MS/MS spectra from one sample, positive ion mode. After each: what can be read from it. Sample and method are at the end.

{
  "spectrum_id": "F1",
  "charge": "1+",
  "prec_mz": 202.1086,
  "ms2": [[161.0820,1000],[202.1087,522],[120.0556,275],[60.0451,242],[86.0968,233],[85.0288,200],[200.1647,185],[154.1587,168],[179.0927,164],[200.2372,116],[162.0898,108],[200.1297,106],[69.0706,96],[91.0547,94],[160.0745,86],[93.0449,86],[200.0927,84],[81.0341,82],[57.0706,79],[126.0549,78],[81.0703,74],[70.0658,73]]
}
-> Ion formula probably C10H12N5+. This scan alone may not settle the call. Elutes at 4.7 min.

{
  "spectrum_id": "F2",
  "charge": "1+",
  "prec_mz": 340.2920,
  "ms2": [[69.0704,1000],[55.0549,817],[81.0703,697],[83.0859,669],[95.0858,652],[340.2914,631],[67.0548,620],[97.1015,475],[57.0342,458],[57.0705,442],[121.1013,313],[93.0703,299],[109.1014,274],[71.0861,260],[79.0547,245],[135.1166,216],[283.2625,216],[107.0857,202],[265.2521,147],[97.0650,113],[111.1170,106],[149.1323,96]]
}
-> Probably MG 18:1, C21H40O4, as [M+H-H2O]+. What was isolated is the M+1 isotope of that ion. Elutes at 4.7 min.

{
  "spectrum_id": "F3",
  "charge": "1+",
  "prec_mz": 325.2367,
  "ms2": [[293.2104,1000,"C18H29O3+ (CH4O lost)"],[67.0548,363,"C5H7+"],[55.0549,323,"C4H7+"],[81.0703,321,"C6H9+"],[71.0860,238,"C5H11+"],[294.2138,227],[95.0858,206,"C7H11+"],[79.0547,195,"C6H7+"],[93.0702,189,"C7H9+"],[186.2220,186],[97.1014,176,"C7H13+"],[69.0705,173,"C5H9+"],[57.0706,149,"C4H9+"],[105.0701,146,"C8H9+"],[275.2002,146,"C18H27O2+ (CH6O2 lost)"],[107.0857,143,"C8H11+"],[91.0544,143,"C7H7+"],[83.0862,135,"C6H11+"],[125.0961,134,"C8H13O+"],[99.0807,110,"C6H11O+"],[95.0493,101,"C6H7O+"],[109.1013,96,"C8H13+"]]
}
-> A weak lead: FA 18:3;O2 methyl ester, C19H32O4, [M+H]+. Elutes at 4.7 min.

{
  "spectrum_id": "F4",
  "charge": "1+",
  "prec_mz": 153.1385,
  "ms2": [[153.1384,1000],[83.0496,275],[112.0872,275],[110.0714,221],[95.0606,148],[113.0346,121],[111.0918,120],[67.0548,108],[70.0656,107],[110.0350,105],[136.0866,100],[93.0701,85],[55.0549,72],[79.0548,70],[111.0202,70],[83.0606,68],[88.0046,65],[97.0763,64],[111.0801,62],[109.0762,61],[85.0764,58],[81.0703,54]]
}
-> The ion is C9H17N2+. This scan alone may not settle the call. Elutes at 4.7 min.

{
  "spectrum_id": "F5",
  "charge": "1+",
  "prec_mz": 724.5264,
  "ms2": [[361.2727,1000],[184.0731,850,"C5H15NO4P+"],[67.0548,562,"C5H7+"],[91.0546,531,"C7H7+"],[364.2601,472,"C22H36O4+•"],[81.0703,469,"C6H9+"],[79.0547,431,"C6H7+"],[93.0702,418,"C7H9+"],[95.0858,399,"C7H11+"],[86.0968,335,"C5H12N+"],[105.0700,295,"C8H9+"],[69.0704,292,"C5H9+"],[60.0450,281,"C2H6NO+"],[55.0549,247,"C4H7+"],[124.9998,217,"C2H6O4P+"],[119.0855,196,"C9H11+"],[362.2762,194],[57.0705,193,"C4H9+"],[185.0765,191],[107.0857,178,"C8H11+"],[109.1012,158,"C8H13+"],[186.0777,145]]
}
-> The ion is C41H75NO7P+. Class: Glycerophospholipids. Elutes at 4.8 min.

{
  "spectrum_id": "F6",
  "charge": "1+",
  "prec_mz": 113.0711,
  "ms2": [[83.0608,1000,"C4H7N2+ (CH2O lost)"],[70.0293,203,"C3H4NO+ (C2H5N lost)"],[70.0656,166,"C4H8N+ (HNCO lost)"],[54.0345,162,"C3H4N+ (C2H5NO lost)"],[111.0917,125],[96.0083,117],[113.0709,99,"precursor"],[68.0500,95,"C4H6N+ (CH3NO lost)"],[95.0607,63,"C5H7N2+ (H2O lost)"],[86.0716,62],[84.0640,51],[71.0608,50,"C3H7N2+ (C2H2O lost)"],[69.0704,44],[96.0810,42]]
}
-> Ion C5H9N2O+, likely [M+H]+ of C5H8N2O; structure open. Elutes at 4.8 min.

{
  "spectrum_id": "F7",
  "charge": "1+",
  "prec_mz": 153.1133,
  "ms2": [[83.0495,1000],[110.0714,782,"C5H8N3+ (C2H5N lost)"],[112.0871,752,"C5H10N3+ (C2H3N lost)"],[153.1132,513,"precursor"],[95.0606,428,"C5H7N2+ (C2H6N2 lost)"],[111.0797,418],[67.0548,374,"C5H7+ (C2H6N4 lost)"],[110.0350,346],[113.0346,339],[111.0916,333,"C6H11N2+ (CH2N2 lost)"],[70.0657,329,"C4H8N+ (C3H5N3 lost)"],[83.0606,268,"C4H7N2+ (C3H6N2 lost)"],[55.0549,267,"C4H7+ (C3H6N4 lost)"],[93.0702,256],[136.0864,251,"C7H10N3+ (NH3 lost)"],[79.0546,235],[81.0703,220],[151.0975,219],[111.0203,212],[68.0500,202,"C4H6N+ (C3H7N3 lost)"],[122.0712,200,"C6H8N3+ (CH5N lost)"],[124.0867,196,"C6H10N3+ (CH3N lost)"]]
}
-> The ion is C7H13N4+. Elutes at 4.8 min.

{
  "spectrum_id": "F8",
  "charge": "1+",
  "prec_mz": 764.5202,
  "ms2": [[184.0731,1000,"C5H15NO4P+"],[86.0968,351,"C5H12N+"],[124.9998,269,"C2H6O4P+"],[185.0767,168],[186.0775,87],[60.0814,73,"C3H10N+"],[623.5020,59],[98.9844,49,"H4O4P+"],[87.1001,46],[71.0734,45]]
}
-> Ion formula probably C43H75NO8P+. Class: Glycerophospholipids. Elutes at 4.8 min.

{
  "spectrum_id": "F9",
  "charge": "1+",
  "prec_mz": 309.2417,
  "ms2": [[277.2154,1000],[81.0703,681,"C6H9+"],[67.0548,670,"C5H7+"],[93.0702,581,"C7H9+"],[71.0861,465,"C5H11+"],[79.0547,443,"C6H7+"],[69.0704,402,"C5H9+"],[95.0858,389,"C7H11+"],[55.0549,352,"C4H7+"],[107.0857,327,"C8H11+"],[99.0808,323,"C6H11O+"],[81.0339,317,"C5H5O+"],[95.0495,279,"C6H7O+"],[179.1428,273,"C12H19O+"],[91.0546,269,"C7H7+"],[151.1116,258,"C10H15O+"],[105.0701,245,"C8H9+"],[121.1011,243],[109.1012,240,"C8H13+"],[83.0860,239,"C6H11+"],[135.1166,198,"C10H15+"],[293.2109,192,"C18H29O3+ (CH4 lost)"]]
}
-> The ion is C19H33O3+. Class: Fatty Acyls. Elutes at 4.8 min.

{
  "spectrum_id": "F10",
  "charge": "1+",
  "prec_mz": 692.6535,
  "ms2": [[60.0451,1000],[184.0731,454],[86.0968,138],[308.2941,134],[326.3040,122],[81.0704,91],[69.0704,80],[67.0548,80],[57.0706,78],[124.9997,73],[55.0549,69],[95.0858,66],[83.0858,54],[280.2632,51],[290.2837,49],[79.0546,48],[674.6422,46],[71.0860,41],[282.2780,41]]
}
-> By mass alone: 95.0858 C7H11+, 86.0968 C5H12N+, 83.0858 C6H11+, 81.0704 C6H9+, 69.0704 C5H9+, 67.0548 C5H7+, 60.0451 C2H6NO+, 57.0706 C4H9+, 55.0549 C4H7+. Elutes at 4.8 min.

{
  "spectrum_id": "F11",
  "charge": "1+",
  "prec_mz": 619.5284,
  "ms2": [[81.0703,1000,"C6H9+"],[95.0858,927,"C7H11+"],[67.0548,766,"C5H7+"],[69.0705,659,"C5H9+"],[619.5274,563,"precursor"],[55.0549,446,"C4H7+"],[83.0860,424,"C6H11+"],[93.0702,391,"C7H9+"],[109.1014,370,"C8H13+"],[79.0547,334,"C6H7+"],[601.5182,309,"C39H69O4+ (H2O lost)"],[97.1015,290,"C7H13+"],[264.2676,252],[91.0546,241,"C7H7+"],[121.1013,232],[107.0858,231,"C8H11+"],[57.0706,231,"C4H9+"],[123.1168,197,"C9H15+"],[105.0701,185,"C8H9+"],[337.2722,162],[135.1167,157,"C10H15+"],[119.0857,156,"C9H11+"]]
}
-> Ion C39H71O5+, likely [M+H]+ of C39H70O5; structure open. Elutes at 4.9 min.

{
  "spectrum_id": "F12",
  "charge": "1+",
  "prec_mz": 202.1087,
  "ms2": [[161.0819,1000,"C8H9N4+ (C2H3N lost)"],[202.1085,426,"precursor"],[120.0557,262,"C6H6N3+ (C4H6N2 lost)"],[86.0968,220],[60.0451,180],[154.1589,180],[179.0924,151],[85.0288,149],[200.1646,141],[93.0451,134,"C5H5N2+"],[200.2368,98],[200.1274,98],[69.0704,97,"C5H9+"],[162.0882,95],[79.0296,94,"C4H3N2+"],[81.0451,91,"C4H5N2+"],[68.0500,87,"C4H6N+"],[91.0545,85,"C7H7+"],[160.0742,84],[81.0705,80,"C6H9+"],[134.0714,78,"C7H8N3+ (C3H4N2 lost)"],[81.0340,77]]
}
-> Ion formula probably C10H12N5+. This scan alone may not settle the call. Elutes at 4.9 min.

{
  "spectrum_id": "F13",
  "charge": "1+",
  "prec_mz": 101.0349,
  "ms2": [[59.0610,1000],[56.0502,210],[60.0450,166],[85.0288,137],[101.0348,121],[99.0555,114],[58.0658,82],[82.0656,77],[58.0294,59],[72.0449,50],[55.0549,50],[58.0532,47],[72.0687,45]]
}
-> Ion C3H5N2O2+, likely [M+H]+ of C3H4N2O2; structure open. Much of the strong signal is not assigned to this ion. Elutes at 4.9 min.

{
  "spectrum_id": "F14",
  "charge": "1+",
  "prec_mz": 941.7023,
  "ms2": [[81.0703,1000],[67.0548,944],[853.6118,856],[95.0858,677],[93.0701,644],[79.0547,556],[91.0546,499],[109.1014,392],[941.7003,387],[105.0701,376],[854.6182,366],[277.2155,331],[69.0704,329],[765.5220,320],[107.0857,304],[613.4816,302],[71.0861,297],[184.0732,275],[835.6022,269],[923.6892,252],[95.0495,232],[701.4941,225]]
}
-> By mass alone: 109.1014 C8H13+, 107.0857 C8H11+, 105.0701 C8H9+, 95.0858 C7H11+, 95.0495 C6H7O+, 93.0701 C7H9+, 91.0546 C7H7+, 81.0703 C6H9+, 79.0547 C6H7+, 71.0861 C5H11+, 69.0704 C5H9+, 67.0548 C5H7+. Commonly read as 91.0546 (benzyl or tropylium), though other structures fit. Elutes at 4.9 min.

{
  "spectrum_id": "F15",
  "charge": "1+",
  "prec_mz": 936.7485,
  "ms2": [[67.0548,1000,"C5H7+"],[81.0703,923,"C6H9+"],[95.0858,668,"C7H11+"],[79.0547,604,"C6H7+"],[93.0702,573,"C7H9+"],[91.0546,502,"C7H7+"],[109.1014,423,"C8H13+"],[105.0701,355,"C8H9+"],[107.0857,312,"C8H11+"],[69.0704,312,"C5H9+"],[71.0861,296,"C5H11+"],[83.0860,259,"C6H11+"],[119.0857,218,"C9H11+"],[131.0855,212,"C10H11+"],[121.1013,190],[95.0495,189,"C6H7O+"],[133.1011,183,"C10H13+"],[117.0699,156,"C9H9+"],[97.1015,155,"C7H13+"],[135.1166,136,"C10H15+"],[145.1008,123,"C11H13+"],[467.3705,103]]
}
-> Ion formula probably C55H102NO10+. Elutes at 4.9 min.

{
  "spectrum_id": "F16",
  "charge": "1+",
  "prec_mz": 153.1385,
  "ms2": [[153.1384,1000,"precursor"],[112.0872,306],[83.0496,283],[110.0715,207],[95.0607,149,"C5H7N2+ (C4H10 lost)"],[70.0657,141,"C4H8N+ (C5H9N lost)"],[111.0917,131,"C6H11N2+ (C3H6 lost)"],[67.0548,121,"C5H7+ (C4H10N2 lost)"],[136.0866,119],[113.0347,109],[110.0351,101],[93.0702,98,"C7H9+ (C2H8N2 lost)"],[111.0204,89],[79.0548,87,"C6H7+ (C3H10N2 lost)"],[55.0550,79,"C4H7+ (C5H10N2 lost)"],[88.0046,74],[97.0763,74,"C5H9N2+ (C4H8 lost)"],[85.0765,72,"C4H9N2+ (C5H8 lost)"],[111.0803,71],[68.0501,69,"C4H6N+ (C5H11N lost)"],[109.0762,68,"C6H9N2+ (C3H8 lost)"],[122.0713,67]]
}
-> The ion is C9H17N2+. This scan alone may not settle the call. Elutes at 4.9 min.

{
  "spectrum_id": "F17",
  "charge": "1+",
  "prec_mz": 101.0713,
  "ms2": [[59.0610,1000,"C2H7N2+ (C2H2O lost)"],[56.0502,255,"C3H6N+ (CH3NO lost)"],[85.0288,192],[60.0450,167,"C2H6NO+ (C2H3N lost)"],[99.0555,151],[58.0658,91,"C3H8N+ (HNCO lost)"],[82.0656,89],[72.0687,67],[58.0294,63,"C2H4NO+ (C2H5N lost)"],[58.0532,62],[55.0549,61],[101.0713,60,"precursor"],[72.0449,59,"C3H6NO+ (CH3N lost)"],[72.0813,50]]
}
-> Ion C4H9N2O+, likely [M+H]+ of C4H8N2O; structure open. Elutes at 4.9 min.

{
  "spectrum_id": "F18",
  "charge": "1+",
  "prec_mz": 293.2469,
  "ms2": [[81.0703,1000,"C6H9+"],[67.0548,959,"C5H7+"],[95.0858,748,"C7H11+"],[109.1014,388,"C8H13+"],[79.0547,327,"C6H7+"],[93.0701,320,"C7H9+"],[69.0704,297,"C5H9+"],[55.0550,292,"C4H7+"],[107.0856,210,"C8H11+"],[277.2156,205,"C18H29O2+ (CH4 lost)"],[293.2462,199,"precursor"],[83.0858,191,"C6H11+"],[121.1009,166],[105.0701,166,"C8H9+"],[95.0494,165,"C6H7O+"],[91.0546,160,"C7H7+"],[123.1165,154,"C9H15+"],[71.0861,149,"C5H11+"],[119.0855,130,"C9H11+"],[133.1012,125,"C10H13+"],[151.1116,121,"C10H15O+"],[135.1171,116,"C10H15+"]]
}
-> A weak lead: FA 18:3 methyl ester, C19H32O2, [M+H]+. Elutes at 4.9 min.

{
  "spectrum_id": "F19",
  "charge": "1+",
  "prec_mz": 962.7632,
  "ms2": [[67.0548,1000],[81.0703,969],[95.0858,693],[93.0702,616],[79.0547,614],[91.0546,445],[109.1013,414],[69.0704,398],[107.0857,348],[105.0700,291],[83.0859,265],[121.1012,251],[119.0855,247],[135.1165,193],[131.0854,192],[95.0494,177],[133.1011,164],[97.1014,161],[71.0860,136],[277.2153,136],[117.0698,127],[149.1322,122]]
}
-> By mass alone: 149.1322 C11H17+, 135.1165 C10H15+, 133.1011 C10H13+, 131.0854 C10H11+, 119.0855 C9H11+, 117.0698 C9H9+, 109.1013 C8H13+, 107.0857 C8H11+, 105.0700 C8H9+, 97.1014 C7H13+, 95.0858 C7H11+, 95.0494 C6H7O+, 93.0702 C7H9+, 91.0546 C7H7+, 83.0859 C6H11+, 81.0703 C6H9+, 79.0547 C6H7+, 71.0860 C5H11+, 69.0704 C5H9+, 67.0548 C5H7+. Commonly read as 91.0546 (benzyl or tropylium), though other structures fit. Elutes at 5.0 min.

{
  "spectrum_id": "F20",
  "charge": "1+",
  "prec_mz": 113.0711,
  "ms2": [[83.0608,1000,"C4H7N2+ (CH2O lost)"],[70.0657,257,"C4H8N+ (HNCO lost)"],[111.0918,214],[70.0293,206,"C3H4NO+ (C2H5N lost)"],[54.0346,152,"C3H4N+ (C2H5NO lost)"],[96.0084,131],[68.0501,125,"C4H6N+ (CH3NO lost)"],[113.0711,90,"precursor"],[71.0609,89,"C3H7N2+ (C2H2O lost)"],[95.0607,76,"C5H7N2+ (H2O lost)"],[86.0717,57],[96.0811,57],[85.0763,49,"C4H9N2+ (CO lost)"],[69.0705,48],[84.0640,44]]
}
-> Ion C5H9N2O+, likely [M+H]+ of C5H8N2O; structure open. Elutes at 5.0 min.

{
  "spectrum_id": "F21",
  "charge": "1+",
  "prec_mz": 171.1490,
  "ms2": [[171.1490,1000,"precursor"],[72.0449,889,"C3H6NO+ (C6H13N lost)"],[89.0713,810,"C3H9N2O+ (C6H10 lost)"],[84.0448,804,"C4H6NO+ (C5H13N lost)"],[130.0499,746],[93.0577,618,"C6H7N+•"],[86.0968,608,"C5H12N+ (C4H7NO lost)"],[92.0498,467,"C6H6N+ (C3H13NO lost)"],[81.0452,314,"C4H5N2+ (C5H14O lost)"],[83.0860,291,"C6H11+ (C3H8N2O lost)"],[55.0549,275,"C4H7+"],[124.0869,262],[132.1020,181],[69.0704,136,"C5H9+"],[56.0502,133,"C3H6N+"],[72.0813,133,"C4H10N+ (C5H9NO lost)"],[70.0657,130,"C4H8N+"],[126.0914,130,"C7H12NO+ (C2H7N lost)"],[83.0607,128,"C4H7N2+ (C5H12O lost)"],[59.0611,127,"C2H7N2+"],[126.1273,117,"C8H16N+ (CH3NO lost)"],[152.0705,116]]
}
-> Ion formula probably C9H19N2O+. Elutes at 5.0 min.

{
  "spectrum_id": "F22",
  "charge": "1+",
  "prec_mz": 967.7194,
  "ms2": [[67.0548,1000,"C5H7+"],[81.0703,940,"C6H9+"],[879.6295,907],[95.0858,685,"C7H11+"],[967.7172,625,"precursor"],[79.0547,611,"C6H7+"],[93.0702,499,"C7H9+"],[109.1014,475,"C8H13+"],[91.0546,461,"C7H7+"],[880.6323,412],[69.0704,384,"C5H9+"],[83.0860,308,"C6H11+"],[861.6190,279],[105.0701,273,"C8H9+"],[791.5404,270],[107.0857,254,"C8H11+"],[727.5105,232,"C42H72NaO8+"],[949.7049,208],[121.1012,207],[95.0493,195,"C6H7O+"],[97.1015,193,"C7H13+"],[766.6120,192]]
}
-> Ion formula probably C57H100NaO10+. This ion alone may not settle the call. Elutes at 5.0 min.

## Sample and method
Organism: Mus musculus
MS platform: Q Exactive Plus
Study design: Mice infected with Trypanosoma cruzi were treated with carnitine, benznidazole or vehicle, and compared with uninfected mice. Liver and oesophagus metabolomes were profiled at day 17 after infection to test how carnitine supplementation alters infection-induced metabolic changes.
Sample metadata: time: 17 days after infection; method: C8 column, positive mode, Q Exactive Plus; material: oesophagus; strain: C3H/HeJ; treatment: uninfected, no treatment; health: healthy
Project: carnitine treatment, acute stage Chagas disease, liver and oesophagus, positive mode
